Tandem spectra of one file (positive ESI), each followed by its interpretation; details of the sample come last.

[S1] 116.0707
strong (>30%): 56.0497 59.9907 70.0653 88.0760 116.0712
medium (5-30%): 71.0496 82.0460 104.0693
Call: C5H10NO2+; most likely C5H9NO2 as [M+H]+. No structure assigned. Retention 7.9 min. CE 35.
Peak assignments: 56.0497 C3H6N+ | 70.0653 C4H8N+ | 71.0496 C4H7O+ | 88.0760 C4H10NO+ | 116.0712 precursor

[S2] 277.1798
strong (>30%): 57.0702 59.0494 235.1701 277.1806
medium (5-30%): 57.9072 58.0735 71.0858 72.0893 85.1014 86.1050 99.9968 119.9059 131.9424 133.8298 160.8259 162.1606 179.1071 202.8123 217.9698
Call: Best ion formula, uncertain: C17H25O3+. Retention 9.6 min. CE 35.
Peak assignments: 57.0702 C4H9+ | 59.0494 C3H7O+ | 71.0858 C5H11+ | 85.1014 C6H13+ | 179.1071 C11H15O2+ | 235.1701 C15H23O2+ | 277.1806 precursor

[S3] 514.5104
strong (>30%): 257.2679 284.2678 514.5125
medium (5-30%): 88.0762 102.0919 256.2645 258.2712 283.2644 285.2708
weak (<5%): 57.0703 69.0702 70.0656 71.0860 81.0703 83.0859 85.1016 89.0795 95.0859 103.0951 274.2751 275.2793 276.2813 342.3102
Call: Best ion formula, uncertain: C32H66NO3+. The selected precursor is its M+2 isotope peak. Retention 10.1 min. CE 35.

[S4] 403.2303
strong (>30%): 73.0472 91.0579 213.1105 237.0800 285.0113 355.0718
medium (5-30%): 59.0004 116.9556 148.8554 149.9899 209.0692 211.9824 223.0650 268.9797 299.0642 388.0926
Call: Reads as siloxane background ion. The spectrum may be mixed. Retention 8.8 min. CE 35.

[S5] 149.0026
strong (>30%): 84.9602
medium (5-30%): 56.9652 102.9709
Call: Reads as inorganic or metal-containing ion. The spectrum may be mixed. Retention 8.4 min. CE 35.

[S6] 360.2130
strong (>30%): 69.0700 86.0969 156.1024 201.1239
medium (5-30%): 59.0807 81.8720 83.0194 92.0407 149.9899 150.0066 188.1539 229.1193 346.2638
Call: Best ion formula, uncertain: C16H30N3O6+. Retention 7.6 min. CE 35.
Peak assignments: 69.0700 C5H9+ | 86.0969 C5H12N+ | 156.1024 C8H14NO2+ | 201.1239 C9H17N2O3+ | 229.1193 C10H17N2O4+
Possible structures for C16H29N3O6 [M+H]+ (probability): Leu-Asp-Leu, CC(C)CC(N)C(=O)NC(CC(=O)O)C(=O)NC(CC(C)C)C(=O)O 0.08 | Asp-Ile-Ile, CCC(C)C(NC(=O)C(NC(=O)C(N)CC(=O)O)C(C)CC)C(=O)O 0.08 | Ile-Asp-Ile, CCC(C)C(N)C(=O)NC(CC(=O)O)C(=O)NC(C(=O)O)C(C)CC 0.08 | Ile-Ile-Asp, CCC(C)C(N)C(=O)NC(C(=O)NC(CC(=O)O)C(=O)O)C(C)CC 0.07 | Asp-Ile-Leu, CCC(C)C(NC(=O)C(N)CC(=O)O)C(=O)NC(CC(C)C)C(=O)O 0.06 | something else 0.63

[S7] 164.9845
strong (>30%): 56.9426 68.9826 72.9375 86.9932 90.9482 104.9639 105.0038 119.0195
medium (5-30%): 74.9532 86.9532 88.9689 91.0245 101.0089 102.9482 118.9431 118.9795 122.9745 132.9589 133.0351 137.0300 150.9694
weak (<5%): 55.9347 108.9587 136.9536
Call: Reads as inorganic or metal-containing ion. Retention 9.9 min. CE 35.

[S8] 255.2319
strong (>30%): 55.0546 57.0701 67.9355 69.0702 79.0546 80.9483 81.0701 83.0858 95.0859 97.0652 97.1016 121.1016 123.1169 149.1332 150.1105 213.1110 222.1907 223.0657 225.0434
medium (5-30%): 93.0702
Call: C16H31O2+; most likely C16H30O2 as [M+H]+. No structure assigned. The spectrum may be mixed. Retention 7.5 min. CE 35.
Peak assignments: 55.0546 C4H7+ | 57.0701 C4H9+ | 69.0702 C5H9+ | 79.0546 C6H7+ | 81.0701 C6H9+ | 83.0858 C6H11+ | 93.0702 C7H9+ | 95.0859 C7H11+ | 97.0652 C6H9O+ | 97.1016 C7H13+ | 121.1016 C9H13+ | 123.1169 C9H15+

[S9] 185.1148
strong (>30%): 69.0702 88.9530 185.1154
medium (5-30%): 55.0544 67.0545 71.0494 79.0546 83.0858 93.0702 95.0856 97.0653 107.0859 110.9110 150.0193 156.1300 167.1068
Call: Best ion formula, uncertain: C8H18NaO3+. Retention 8.7 min. CE 35.
Peak assignments: 55.0544 C4H7+ | 67.0545 C5H7+ | 69.0702 C5H9+ | 71.0494 C4H7O+ | 79.0546 C6H7+ | 83.0858 C6H11+ | 93.0702 C7H9+ | 95.0856 C7H11+ | 97.0653 C6H9O+ | 107.0859 C8H11+ | 185.1154 precursor

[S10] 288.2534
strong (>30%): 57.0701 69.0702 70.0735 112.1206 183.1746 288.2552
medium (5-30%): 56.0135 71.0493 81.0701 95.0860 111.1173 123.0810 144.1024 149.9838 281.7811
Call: Best ion formula, uncertain: C16H34NO3+. Retention 8.9 min. CE 35.
Peak assignments: 56.0135 C2H2NO+ | 57.0701 C4H9+ | 69.0702 C5H9+ | 71.0493 C4H7O+ | 81.0701 C6H9+ | 95.0860 C7H11+ | 111.1173 C8H15+ | 123.0810 C8H11O+ | 144.1024 C7H14NO2+ | 183.1746 C12H23O+ | 288.2552 precursor

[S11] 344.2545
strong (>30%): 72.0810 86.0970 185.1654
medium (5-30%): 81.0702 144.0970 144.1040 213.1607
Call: Tentatively Val-Leu-Ile, CCC(C)C(NC(=O)C(CC(C)C)NC(=O)C(N)C(C)C)C(=O)O or a related isomer (C17H33N3O4, [M+H]+). Retention 7.8 min. CE 35.
Peak assignments: 72.0810 C4H10N+ | 81.0702 C6H9+ | 86.0970 C5H12N+ | 185.1654 C10H21N2O+ | 213.1607 C11H21N2O2+
Possible structures for C17H33N3O4 [M+H]+ (probability): Val-Ile-Ile, CCC(C)C(NC(=O)C(NC(=O)C(N)C(C)C)C(C)CC)C(=O)O 0.06 | Val-Ile-Leu, CCC(C)C(NC(=O)C(N)C(C)C)C(=O)NC(CC(C)C)C(=O)O 0.04 | Val-Leu-Ile, CCC(C)C(NC(=O)C(CC(C)C)NC(=O)C(N)C(C)C)C(=O)O 0.03 | something else 0.87

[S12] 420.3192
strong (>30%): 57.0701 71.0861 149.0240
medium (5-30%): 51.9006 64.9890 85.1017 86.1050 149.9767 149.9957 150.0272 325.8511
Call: C26H43O4+; most likely C26H42O4 as [M+H]+. No structure assigned. The selected precursor is its M+1 isotope peak. Retention 7.8 min. CE 35.

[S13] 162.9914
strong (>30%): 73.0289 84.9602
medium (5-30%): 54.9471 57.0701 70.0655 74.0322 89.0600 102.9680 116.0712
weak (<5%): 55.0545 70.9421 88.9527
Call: Unknown. The spectrum may be mixed. Retention 7.8 min. CE 35.

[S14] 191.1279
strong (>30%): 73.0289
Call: C9H19O4+; most likely C9H18O4 as [M+H]+. No structure assigned. Retention 8.7 min. CE 35.
Peak assignments: 73.0289 C3H5O2+
Possible structures for C9H18O4 [M+H]+ (probability): 2-(2-butoxyethoxy)ethyl formate, CCCCOCCOCCOC=O 0.26 | something else 0.74

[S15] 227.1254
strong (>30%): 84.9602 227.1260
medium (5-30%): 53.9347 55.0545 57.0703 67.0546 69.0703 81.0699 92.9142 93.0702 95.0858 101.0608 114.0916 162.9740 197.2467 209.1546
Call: Low-mass fragments fit 69.0703 C5H9+, 57.0703 C4H9+, 55.0545 C4H7+. Retention 9.1 min. CE 35.

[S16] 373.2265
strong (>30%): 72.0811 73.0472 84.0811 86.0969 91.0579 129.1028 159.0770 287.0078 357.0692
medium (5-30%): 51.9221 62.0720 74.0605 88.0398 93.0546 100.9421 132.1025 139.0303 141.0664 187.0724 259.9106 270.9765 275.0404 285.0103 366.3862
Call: Low-mass fragments fit 159.0770 C6H11N2O3+, 141.0664 C6H9N2O2+, 132.1025 C6H14NO2+, 129.1028 C6H13N2O+, 93.0546 C3H9O3+, 88.0398 C3H6NO2+, 86.0969 C5H12N+, 84.0811 C5H10N+, 74.0605 C3H8NO+, 72.0811 C4H10N+. Often a marker: 86.0969 (leucine or isoleucine immonium), 84.0811 (lysine or pipecolate immonium); isomers are possible. The spectrum may be mixed. Retention 7.7 min. CE 35.

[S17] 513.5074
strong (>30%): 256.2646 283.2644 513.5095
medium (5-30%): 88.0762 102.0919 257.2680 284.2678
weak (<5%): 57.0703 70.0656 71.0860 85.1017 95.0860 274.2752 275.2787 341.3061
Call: Ion formula C32H66NO3+; adduct and structure open. The selected precursor is its M+1 isotope peak. Retention 10.1 min. CE 35.

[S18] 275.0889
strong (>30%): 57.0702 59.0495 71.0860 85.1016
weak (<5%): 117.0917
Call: Ranked ion formulas (unconfirmed): C13H16NaO5+ 0.39. Low-mass fragments fit 85.1016 C6H13+, 71.0860 C5H11+, 59.0495 C3H7O+, 57.0702 C4H9+. The spectrum may be mixed. Retention 9.1 min. CE 35.

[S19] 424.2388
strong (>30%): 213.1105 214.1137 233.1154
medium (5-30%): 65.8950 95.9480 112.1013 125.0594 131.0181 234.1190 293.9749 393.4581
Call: Best ion formula, uncertain: C21H36NaO7+. The selected precursor is its M+1 isotope peak. Retention 8.8 min. CE 35.

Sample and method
Organism: Vibrio cholerae
Mass spectrometer: Thermo Fusion Orbitrap
Study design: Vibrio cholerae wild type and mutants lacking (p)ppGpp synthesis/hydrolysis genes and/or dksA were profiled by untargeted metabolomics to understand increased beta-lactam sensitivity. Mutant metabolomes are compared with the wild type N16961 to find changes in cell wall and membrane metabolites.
Strain: N16961 background
Method: rp pos
Material: bacterial cells
Title: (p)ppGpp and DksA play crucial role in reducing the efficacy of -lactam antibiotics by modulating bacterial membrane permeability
